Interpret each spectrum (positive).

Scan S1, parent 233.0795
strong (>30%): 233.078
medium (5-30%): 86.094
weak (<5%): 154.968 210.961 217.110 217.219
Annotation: Tentative composition C11H14NaO4+. This scan alone may not settle the call. Observed at 204 s.

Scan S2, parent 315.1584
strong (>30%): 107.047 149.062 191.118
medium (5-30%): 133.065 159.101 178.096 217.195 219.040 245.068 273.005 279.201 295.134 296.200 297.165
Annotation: Tentative composition C19H23O4+. Much of the strong signal is not assigned to this ion. Observed at 204 s.

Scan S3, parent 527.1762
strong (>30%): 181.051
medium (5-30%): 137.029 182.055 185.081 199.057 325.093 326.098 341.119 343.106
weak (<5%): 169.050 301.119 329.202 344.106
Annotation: Composition C24H31O13+; not identified further. This scan alone may not settle the call. Observed at 205 s.

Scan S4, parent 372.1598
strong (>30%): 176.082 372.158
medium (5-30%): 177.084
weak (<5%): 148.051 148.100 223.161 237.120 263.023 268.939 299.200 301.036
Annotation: Tentatively Trazodone, O=c1n(CCCN2CCN(c3cccc(Cl)c3)CC2)nc2ccccn12 (C19H22ClN5O, [M+H]+). This scan alone may not settle the call. Estimated probability 0.65. Observed at 206 s.
Chance of each structure for C19H22ClN5O [M+H]+: 65% Trazodone, O=c1n(CCCN2CCN(c3cccc(Cl)c3)CC2)nc2ccccn12; 8% O=c1n(CCCN2CCN(c3ccc(Cl)cc3)CC2)nc2ccccn12; 27% something else
Annotated peaks: 148.051 C7H6N3O+; 372.158 precursor

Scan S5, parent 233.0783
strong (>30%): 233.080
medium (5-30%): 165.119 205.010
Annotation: Composition C11H14NaO4+; not identified further. This scan alone may not settle the call. Observed at 206 s.

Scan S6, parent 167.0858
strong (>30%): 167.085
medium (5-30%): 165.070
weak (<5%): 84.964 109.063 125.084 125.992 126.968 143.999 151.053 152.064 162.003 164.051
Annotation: Composition C13H11+; not identified further. Observed at 219 s.

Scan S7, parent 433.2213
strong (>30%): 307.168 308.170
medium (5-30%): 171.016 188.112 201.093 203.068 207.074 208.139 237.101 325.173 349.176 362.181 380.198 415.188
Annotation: Composition C24H33O7+; not identified further. This scan alone may not settle the call. Observed at 226 s.

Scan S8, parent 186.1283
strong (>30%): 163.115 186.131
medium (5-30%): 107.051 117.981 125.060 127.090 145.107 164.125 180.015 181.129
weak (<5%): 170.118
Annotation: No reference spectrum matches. Formula: undetermined. Observed at 230 s.

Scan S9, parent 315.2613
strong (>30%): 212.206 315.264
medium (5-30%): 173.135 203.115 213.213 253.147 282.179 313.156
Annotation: Tentative composition C17H35N2O3+. This scan alone may not settle the call. Much of the strong signal is not assigned to this ion. Observed at 247 s.

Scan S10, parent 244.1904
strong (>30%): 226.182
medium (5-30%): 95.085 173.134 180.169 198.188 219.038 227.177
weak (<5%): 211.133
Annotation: Composition C13H26NO3+; not identified further. This scan alone may not settle the call. Observed at 253 s.

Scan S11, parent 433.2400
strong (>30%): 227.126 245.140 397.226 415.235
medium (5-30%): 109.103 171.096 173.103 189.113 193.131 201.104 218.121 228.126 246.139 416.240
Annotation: Tentative composition C21H37O9+. Observed at 264 s.
Annotated peaks: 189.113 C9H17O4+; 227.126 C12H19O4+; 245.140 C12H21O5+ (loss of C9H16O4); 415.235 C21H35O8+ (loss of H2O)

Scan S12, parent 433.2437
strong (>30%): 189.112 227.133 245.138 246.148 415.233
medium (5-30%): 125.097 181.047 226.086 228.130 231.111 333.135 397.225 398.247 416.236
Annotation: Tentative composition C21H37O9+. This scan alone may not settle the call. Observed at 265 s.

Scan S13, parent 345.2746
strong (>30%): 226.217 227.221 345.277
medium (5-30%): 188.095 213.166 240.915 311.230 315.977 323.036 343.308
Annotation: Tentative composition C18H37N2O4+. Estimated probability 0.63. Observed at 278 s.
Chance of each structure for C18H36N2O4 [M+H]+: 36% CCCCCCCCCCCC(=O)NCCN(CCO)CC(=O)O; 64% something else
Annotated peaks: 226.217 C14H28NO+ (loss of C4H9NO3); 311.230 C17H31N2O3+ (loss of CH6O); 345.277 precursor

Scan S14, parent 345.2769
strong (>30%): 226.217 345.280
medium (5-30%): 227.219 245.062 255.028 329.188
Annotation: [M+H]+ of C18H36N2O4; a weak lead is CCCCCCCCCCCC(=O)NCCN(CCO)CC(=O)O or something close to it. This scan alone may not settle the call. Estimated probability 0.57. Observed at 279 s.
Chance of each structure for C18H36N2O4 [M+H]+: 57% CCCCCCCCCCCC(=O)NCCN(CCO)CC(=O)O; 43% something else
Annotated peaks: 226.217 C14H28NO+ (loss of C4H9NO3)

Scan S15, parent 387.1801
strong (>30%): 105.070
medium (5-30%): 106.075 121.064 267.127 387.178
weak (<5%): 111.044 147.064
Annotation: Ion C22H27O6+, likely [M+H]+ of C22H26O6; structure open. Estimated probability 0.90. Observed at 291 s.
Chance of each structure for C22H26O6 [M+H]+: 51% Cc1ccc(C2OC3COC(c4ccc(C)cc4)OC3C(C(O)CO)O2)cc1; 5% Cc1ccc(C2OCC(C3OC(c4ccc(C)cc4)OC3C(O)CO)O2)cc1; 4% Cc1ccc(C2OCC(C(O)C(O)C3COC(c4ccc(C)cc4)O3)O2)cc1; 40% something else
Annotated peaks: 105.070 C8H9+; 111.044 C6H7O2+; 121.064 C8H9O+; 147.064 C6H11O4+; 387.178 precursor

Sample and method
Organism: Homo sapiens
MS platform: maXis
Preparation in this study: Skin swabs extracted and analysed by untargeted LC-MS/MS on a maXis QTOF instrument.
This injection: clinical group: psoriasis; material: skin swab
Data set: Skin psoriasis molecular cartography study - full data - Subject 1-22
Tags: Skin, Psoriasis
